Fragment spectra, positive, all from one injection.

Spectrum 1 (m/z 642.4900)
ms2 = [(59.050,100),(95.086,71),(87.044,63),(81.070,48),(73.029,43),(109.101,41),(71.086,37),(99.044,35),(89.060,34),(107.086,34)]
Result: Formula candidates: C36H68NO8+ (100% of fragment height). By mass alone: 109.101 C8H13+, 107.086 C8H11+, 99.044 C5H7O2+, 95.086 C7H11+, 89.060 C4H9O2+, 87.044 C4H7O2+, 81.070 C6H9+, 73.029 C3H5O2+, 71.086 C5H11+, 59.050 C3H7O+. Possible markers: 89.060 (polyethylene glycol unit). tR 372 s.

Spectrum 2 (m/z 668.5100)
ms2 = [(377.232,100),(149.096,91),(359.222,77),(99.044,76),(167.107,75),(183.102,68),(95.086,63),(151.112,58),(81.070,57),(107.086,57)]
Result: Likely formula C38H66O8 ([M+NH4]+, ion C38H70NO8+). tR 375 s.
Annotated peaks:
81.070: C6H9+
95.086: C7H11+
99.044: C5H7O2+
107.086: C8H11+
149.096: C10H13O+
151.112: C10H15O+
167.107: C10H15O2+
183.102: C10H15O3+
359.222: C22H31O4+

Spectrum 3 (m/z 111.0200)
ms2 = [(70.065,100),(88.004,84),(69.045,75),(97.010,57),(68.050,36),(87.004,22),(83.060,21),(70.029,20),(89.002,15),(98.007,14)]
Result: No confident match or formula. tR 375 s.

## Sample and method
Source: Homo sapiens
MS platform: Q Exactive
Clinical group: healthy
Method: C18 positive ESI, Q Exactive
Material: anal region
Extract: ethanol-water (9:1)
Data set: Amerindians UrbanizationGradient
MassIVE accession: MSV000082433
